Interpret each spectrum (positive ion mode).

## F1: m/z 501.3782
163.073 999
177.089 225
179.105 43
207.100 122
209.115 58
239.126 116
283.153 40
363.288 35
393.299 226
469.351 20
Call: Tentatively 3,6,9,12,15,18-Hexaoxadotriacontan-1-ol, CCCCCCCCCCCCCCOCCOCCOCCOCCOCCOCCO or a related isomer (C26H54O7, [M+Na]+). This ion alone may not settle the call. Estimated probability 0.53. Retention 484 s.

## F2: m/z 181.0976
82.066 26 C5H8N+ loss of C4H5NO2
95.061 28 C5H7N2+ loss of C4H6O2
97.077 70 C5H9N2+ loss of C4H4O2
98.072 31
99.056 32 C4H7N2O+ loss of C5H6O
99.092 26 C5H11N2+ loss of C4H2O2
110.072 28
111.093 42 C6H11N2+ loss of C3H2O2
116.973 63
122.072 32
123.081 49 C8H11O+ loss of CH2N2O
123.092 77 C7H11N2+ loss of C2H2O2
125.072 113 C6H9N2O+ loss of C3H4O
138.103 73
139.098 50
139.989 26
140.082 27
140.119 38
153.103 65 C8H13N2O+ loss of CO
153.139 26
164.119 95
181.098 999 C9H13N2O2+ precursor
Call: Ion formula probably C9H13N2O2+. Estimated probability 0.58. Retention 484 s.

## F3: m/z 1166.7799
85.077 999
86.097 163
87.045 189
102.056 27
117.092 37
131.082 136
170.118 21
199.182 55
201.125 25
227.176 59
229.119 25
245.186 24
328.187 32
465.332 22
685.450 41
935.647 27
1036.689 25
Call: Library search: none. No formula scored well. Fragments with one fitting formula: 131.082 C5H11N2O2+, 87.045 C4H7O2+, 86.097 C5H12N+, 85.077 C4H9N2+. Often a marker: 86.097 (leucine or isoleucine immonium); isomers are possible. Retention 484 s.

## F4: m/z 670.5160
85.102 122 C6H13+
89.061 154 C4H9O2+
99.117 42 C7H15+
109.103 29
117.092 30
131.107 48 C7H15O2+
133.086 114 C6H13O3+
283.264 999 C18H35O2+
Call: Likely CCCCCCCCCCCCCCCC(=O)OCCOCCOCCOCCOCCOCCOCCOCCOCCO or a close isomer (C34H68O11, [M+NH4]+). Estimated probability 0.72. Retention 485 s.
Structure candidates for C34H68O11 [M+NH4]+, most likely first: CCCCCCCCCCCCCCCC(=O)OCCOCCOCCOCCOCCOCCOCCOCCOCCO, p=0.72; other, p=0.28

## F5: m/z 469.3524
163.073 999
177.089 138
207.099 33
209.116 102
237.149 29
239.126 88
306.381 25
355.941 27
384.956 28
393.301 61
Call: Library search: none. Formula candidates: C25H50NaO6+ 0.17. Retention 485 s.

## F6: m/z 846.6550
97.102 31
99.081 24
101.097 108 C6H13O+
115.076 57 C6H11O2+
115.113 622 C7H15O+
117.092 337 C6H13O2+
173.154 999 C10H21O2+
175.133 79 C9H19O3+
231.196 71 C13H27O3+
233.176 42 C12H25O4+
Call: C43H92NO14+; most likely C43H88O14 as [M+NH4]+. No structure assigned. Estimated probability 0.84. Retention 486 s.
Structure candidates for C43H88O14 [M+NH4]+, most likely first: CCCCOCC(C)OCC(C)OCC(C)OCC(C)OCC(C)OCC(C)OCC(C)OCC(C)OCC(C)OCC(C)OCC(C)OCC(C)OCC(C)O (in silico), p=0.17; CCCCOC(C)COC(C)COC(C)COC(C)COC(C)COC(C)COC(C)COC(C)COC(C)COC(C)COC(C)COC(C)COC(C)CO, p=0.09; other, p=0.74

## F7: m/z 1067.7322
84.045 185 C4H6NO+
86.097 999 C5H12N+
102.056 124 C4H8NO2+
130.051 75 C5H8NO3+
154.160 57 C10H20N+
170.119 50 C9H16NO2+
183.114 73 C9H15N2O2+
199.181 334 C11H23N2O+
201.124 207 C9H17N2O3+
227.176 306 C12H23N2O2+
229.119 148 C10H17N2O4+
240.234 59 C15H30NO+
245.187 57 C12H25N2O3+
342.205 174
352.249 211 C20H34NO4+
370.259 201
409.280 50 C16H37N6O6+
455.292 123
465.333 75
483.346 88
596.427 61
699.467 189
Call: C54H99N8O13+; most likely C54H95N7O13 as [M+NH4]+. No structure assigned. Estimated probability 0.94. Retention 486 s.
Structure candidates for C54H95N7O13 [M+NH4]+, most likely first: Surfactin D, CC(C)CCCCCCCCCCC1CC(=O)NC(CCC(=O)O)C(=O)NC(CC(C)C)C(=O)NC(CC(C)C)C(=O)NC(C(C)C)C(=O)NC(CC(=O)O)C(=O)NC(CC(C)C)C(=O)NC(CC(C)C)C(=O)O1, p=0.10; other, p=0.90

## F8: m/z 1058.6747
177.929 36
247.078 36
320.233 135 C16H31N3NaO2+
365.254 66
391.269 256
463.254 115
481.264 150
490.958 48
594.350 46
671.471 50
682.044 49
742.514 45
814.495 72
945.588 48
1058.676 999 C53H93N7NaO13+ precursor
Call: C53H93N7NaO13+; most likely C53H93N7O13 as [M+Na]+. No structure assigned. Estimated probability 0.93. Retention 489 s.
Structure candidates for C53H93N7O13 [M+Na]+, most likely first: Surfactin C, CC(C)CCCCCCCCCC1CC(O)=NC(CCC(=O)O)C(O)=NC(CC(C)C)C(O)=NC(CC(C)C)C(O)=NC(C(C)C)C(O)=NC(CC(=O)O)C(O)=NC(CC(C)C)C(O)=NC(CC(C)C)C(=O)O1, p=0.30; CC(C)CCCCCCCCCCC1OC(=O)C(CC(C)C)NC(=O)C(CC(C)C)NC(=O)C(CC(=O)O)NC(=O)C(C(C)C)NC(=O)C(CC(C)C)NC(=O)C(CC(C)C)NC(=O)C(CCC(=O)O)NC1=O, p=0.10; CCCCCCCCCCCCC1CC(=O)NC(CCC(=O)O)C(=O)NC(CC(C)C)C(=O)NC(CC(C)C)C(=O)NC(C(C)C)C(=O)NC(CC(=O)O)C(=O)NC(CC(C)C)C(=O)NC(CC(C)C)C(=O)O1, p=0.10; CCC(C)CCCCCCCCC1CC(O)=NC(CCC(=O)O)C(O)=NC(CC(C)C)C(O)=NC(CC(C)C)C(O)=NC(C(C)C)C(O)=NC(CC(=O)O)C(O)=NC(CC(C)C)C(O)=NC(CC(C)C)C(=O)O1, p=0.06; CCC(C)CCCCCCCCC1CC(=O)NC(CCC(=O)O)C(=O)NC(CC(C)C)C(=O)NC(CC(C)C)C(=O)NC(C(C)C)C(=O)NC(CC(=O)O)C(=O)NC(CC(C)C)C(=O)NC(C(C)CC)C(=O)O1, p=0.06; other, p=0.38

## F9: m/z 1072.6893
95.861 35
111.873 33
234.054 33
259.724 40
320.232 161 C16H31N3NaO2+
365.254 65
391.270 132
444.171 37
481.266 50
495.280 278
562.358 54
608.363 128
609.838 48
721.443 91
725.316 39
827.117 43
1072.694 999 C54H95N7NaO13+ precursor
Call: Tentatively Surfactin D, CC(C)CCCCCCCCCCC1CC(=O)NC(CCC(=O)O)C(=O)NC(CC(C)C)C(=O)NC(CC(C)C)C(=O)NC(C(C)C)C(=O)NC(CC(=O)O)C(=O)NC(CC(C)C)C(=O)NC(CC(C)C)C(=O)O1 or a related isomer (C54H95N7O13, [M+Na]+). Estimated probability 0.55. Retention 490 s.

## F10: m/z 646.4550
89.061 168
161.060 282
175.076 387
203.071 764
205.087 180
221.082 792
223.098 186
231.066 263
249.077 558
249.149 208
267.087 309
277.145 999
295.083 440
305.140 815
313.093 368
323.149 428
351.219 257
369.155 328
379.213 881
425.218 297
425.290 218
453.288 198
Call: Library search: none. Formula candidates: C34H64NO10+ 0.52. If C34H64NO10+: assigned ions: 425.290 C24H41O6+, 351.219 C20H31O5+, 323.149 C17H23O6+, 313.093 C14H17O8+, 305.140 C17H21O5+, 295.083 C14H15O7+, 277.145 C16H21O4+, 267.087 C13H15O6+, 249.149 C15H21O3+, 249.077 C13H13O5+, 231.066 C13H11O4+, 223.098 C12H15O4+, 221.082 C12H13O4+, 205.087 C12H13O3+, 203.071 C12H11O3+, 175.076 C11H11O2+, 161.060 C10H9O2+. Retention 492 s.

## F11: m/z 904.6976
87.045 29
97.102 35
99.081 26
101.097 95 C6H13O+
115.076 39
115.113 619 C7H15O+
117.092 418 C6H13O2+
159.139 36
173.154 999 C10H21O2+
175.134 72 C9H19O3+
231.196 81 C13H27O3+
233.176 33
Call: Ion formula probably C46H98NO15+. Estimated probability 0.66. Retention 493 s.
Structure candidates for C46H94O15 [M+NH4]+, most likely first: CCCCOCC(C)OCC(C)OCC(C)OCC(C)OCC(C)OCC(C)OCC(C)OCC(C)OCC(C)OCC(C)OCC(C)OCC(C)OCC(C)OCC(C)O, p=0.43; CCCCOC(C)COC(C)COC(C)COC(C)COC(C)COC(C)COC(C)COC(C)COC(C)COC(C)COC(C)COC(C)COC(C)COC(C)CO, p=0.09; other, p=0.48

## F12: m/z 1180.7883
85.077 999 C4H9N2+
86.097 122 C5H12N+
91.927 22
98.061 29
131.082 160 C5H11N2O2+
199.181 47 C11H23N2O+
201.124 27
227.176 44 C12H23N2O2+
240.233 30
366.264 32
384.275 47
441.271 25
497.362 21
610.446 26
685.454 86
Call: Ion formula probably C57H106N13O11S+. Estimated probability 0.81. Retention 494 s.

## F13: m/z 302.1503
98.061 104 C5H8NO+
107.050 73 C7H7O+ loss of C9H13N3O2
136.076 524 C8H10NO+ loss of C8H10N2O2
147.045 26
155.082 70 C7H11N2O2+ loss of C9H9NO
233.130 56 C13H17N2O2+ loss of C3H3NO
261.124 999 C14H17N2O3+ loss of C2H3N
Call: Ion formula probably C16H20N3O3+. Estimated probability 0.51. Retention 495 s.

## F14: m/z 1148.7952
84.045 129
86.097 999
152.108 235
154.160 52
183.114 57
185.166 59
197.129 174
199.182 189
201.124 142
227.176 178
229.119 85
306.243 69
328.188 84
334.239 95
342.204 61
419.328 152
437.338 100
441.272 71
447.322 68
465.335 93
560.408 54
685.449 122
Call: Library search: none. No formula scored well. Fragments with one fitting formula: 154.160 C10H20N+, 152.108 C9H14NO+, 86.097 C5H12N+, 84.045 C4H6NO+. Often a marker: 86.097 (leucine or isoleucine immonium); isomers are possible. Retention 497 s.

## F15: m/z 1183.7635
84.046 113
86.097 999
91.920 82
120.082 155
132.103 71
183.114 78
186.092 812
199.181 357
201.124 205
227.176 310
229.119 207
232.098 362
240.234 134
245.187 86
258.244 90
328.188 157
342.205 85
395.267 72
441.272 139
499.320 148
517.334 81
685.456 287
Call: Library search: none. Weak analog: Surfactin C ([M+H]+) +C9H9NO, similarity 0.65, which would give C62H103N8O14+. No formula scored well. Fragments with one fitting formula: 120.082 C8H10N+, 86.097 C5H12N+. Often a marker: 120.082 (phenylalanine immonium), 86.097 (leucine or isoleucine immonium); isomers are possible. Retention 497 s.

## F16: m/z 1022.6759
84.045 209 C4H6NO+
86.097 999 C5H12N+
102.056 125 C4H8NO2+
130.050 71 C5H8NO3+
183.114 62 C9H15N2O2+
185.166 108 C10H21N2O+
199.181 341 C11H23N2O+
201.124 274 C9H17N2O3+
213.160 76 C11H21N2O2+
227.177 275 C12H23N2O2+
229.120 127
328.187 131
338.235 144
342.203 103
352.249 73 C20H34NO4+
356.244 121 C19H34NO5+
370.259 102
441.272 131
469.328 71
582.410 74 C26H56N5O9+
671.437 91
685.449 150 C32H65N2O13+
Call: C52H92N7O13+; most likely C52H91N7O13 as [M+H]+. No structure assigned. Class: Peptidomimetics. Estimated probability 0.99. Retention 498 s.
Structure candidates for C52H91N7O13 [M+H]+, most likely first: Surfactin B, CC(C)CCCCCCCCC1CC(=O)NC(CCC(=O)O)C(=O)NC(CC(C)C)C(=O)NC(CC(C)C)C(=O)NC(C(C)C)C(=O)NC(CC(=O)O)C(=O)NC(CC(C)C)C(=O)NC(CC(C)C)C(=O)O1, p=0.30; CCC(C)CCCCCCCC1CC(=O)NC(CCC(=O)O)C(=O)NC(CC(C)C)C(=O)NC(CC(C)C)C(=O)NC(C(C)C)C(=O)NC(CC(=O)O)C(=O)NC(CC(C)C)C(=O)NC(CC(C)C)C(=O)O1, p=0.17; CCC(C)C1NC(=O)C(CC(C)C)NC(=O)C(CC(=O)O)NC(=O)C(C(C)C)NC(=O)C(CC(C)C)NC(=O)C(CC(C)C)NC(=O)C(CCC(=O)O)NC(=O)CC(CCCCCCCCC(C)C)OC1=O, p=0.16; Surfactin, CCCCCCCCCCCC1CC(=O)NC(CCC(=O)O)C(=O)NC(CC(C)C)C(=O)NC(CC(C)C)C(=O)NC(C(C)C)C(=O)NC(CC(=O)O)C(=O)NC(CC(C)C)C(=O)NC(CC(C)C)C(=O)O1, p=0.09; other, p=0.28

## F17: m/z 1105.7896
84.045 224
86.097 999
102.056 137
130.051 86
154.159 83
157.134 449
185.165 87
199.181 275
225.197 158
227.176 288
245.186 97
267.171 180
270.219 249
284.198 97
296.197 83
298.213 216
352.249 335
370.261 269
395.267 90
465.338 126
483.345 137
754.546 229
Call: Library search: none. No formula scored well. Fragments with one fitting formula: 157.134 C8H17N2O+, 154.159 C10H20N+, 130.051 C5H8NO3+, 102.056 C4H8NO2+, 86.097 C5H12N+, 84.045 C4H6NO+. Often a marker: 86.097 (leucine or isoleucine immonium), 84.045 (glutamate or glutamine fragment); isomers are possible. Retention 498 s.

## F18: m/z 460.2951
85.102 139 C6H13+
89.061 884 C4H9O2+
97.102 31
107.071 62 C4H11O3+
133.087 397 C6H13O3+
151.097 66 C6H15O4+
177.113 115 C8H17O4+
195.123 428 C8H19O5+
257.249 49 C16H33O2+
363.312 999 C20H43O5+ loss of H3NO3S
404.268 29
Call: Likely CCCCCCCCCCCCOCCOCCOCCOCCOS(=O)(=O)O or a close isomer (C20H42O8S, [M+NH4]+). Estimated probability 0.75. Retention 498 s.
Structure candidates for C20H42O8S [M+NH4]+, most likely first: CCCCCCCCCCCCOCCOCCOCCOCCOS(=O)(=O)O, p=0.75; other, p=0.25

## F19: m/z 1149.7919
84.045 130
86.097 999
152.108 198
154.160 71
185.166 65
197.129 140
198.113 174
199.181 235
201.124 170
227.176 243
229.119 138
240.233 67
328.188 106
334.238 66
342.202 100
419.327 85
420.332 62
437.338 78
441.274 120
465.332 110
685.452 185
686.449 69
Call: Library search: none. No formula scored well. Fragments with one fitting formula: 154.160 C10H20N+, 152.108 C9H14NO+, 86.097 C5H12N+, 84.045 C4H6NO+. Often a marker: 86.097 (leucine or isoleucine immonium); isomers are possible. Retention 499 s.

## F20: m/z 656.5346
81.071 63 C6H9+
83.087 116 C6H11+
85.102 233 C6H13+
87.045 108 C4H7O2+
89.061 999
95.086 105 C7H11+
97.102 149 C7H13+
99.117 45 C7H15+
109.102 115 C8H13+
111.118 83 C8H15+
117.092 107 C6H13O2+
133.087 677
153.115 93
153.175 45
173.118 59 C9H17O3+
177.113 213
221.140 50
229.087 93
341.235 158 C19H33O5+
440.429 46
449.364 56
491.375 82
Call: Tentatively CCCCCCCCCCCCCCCCOCCOCCOCCOCCOCCOCCOCCOCCOCCO or a related isomer (C34H70O10, [M+NH4]+). Estimated probability 0.63. Retention 500 s.
Structure candidates for C34H70O10 [M+NH4]+, most likely first: CCCCCCCCCCCCCCCCOCCOCCOCCOCCOCCOCCOCCOCCOCCO, p=0.63; other, p=0.37

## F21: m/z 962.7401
81.071 23
87.045 22
89.060 22
97.102 64 C7H13+
99.081 37
101.097 115 C6H13O+
115.076 49 C6H11O2+
115.113 714 C7H15O+
117.092 432 C6H13O2+
159.139 22
173.154 999 C10H21O2+
175.134 86 C9H19O3+
231.196 79 C13H27O3+
233.175 36
Call: Ion formula probably C49H104NO16+. Estimated probability 0.50. Retention 503 s.
Structure candidates for C49H100O16 [M+NH4]+, most likely first: CCCCOCC(C)OCC(C)OCC(C)OCC(C)OCC(C)OCC(C)OCC(C)OCC(C)OCC(C)OCC(C)OCC(C)OCC(C)OCC(C)OCC(C)OCC(C)O (in silico), p=0.13; other, p=0.87

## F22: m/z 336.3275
81.071 149 C6H9+
83.087 101 C6H11+
84.082 999 C5H10N+
85.102 33
89.061 60
95.086 158 C7H11+
97.102 89 C7H13+
100.077 33
107.087 43 C8H11+
109.102 121 C8H13+
111.118 33
121.102 51 C9H13+
123.117 65 C9H15+
133.102 33
135.118 61 C10H15+
137.133 40
147.118 35
149.134 37
151.097 53
301.290 58 C22H37+ loss of H2O + NH3
319.301 192 C22H39O+ loss of NH3
336.327 165 C22H42NO+ precursor
Call: C22H42NO+; most likely C22H41NO as [M+H]+. No structure assigned. Estimated probability 0.89. Retention 503 s.

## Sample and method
The study covers: Epicoccum, Bacillus
MS platform: Q Exactive
Study design: Crude extracts of fungal and bacterial strains isolated from citrus trees under high citrus greening (HLB) pressure were profiled by LC-MS. All strains inhibited Liberibacter crescens in vitro. The design has no replicated comparison groups.
Preparation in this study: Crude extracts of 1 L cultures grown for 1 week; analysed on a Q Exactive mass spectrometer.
Material: crude extract of culture
Time: 1 week
Dataset: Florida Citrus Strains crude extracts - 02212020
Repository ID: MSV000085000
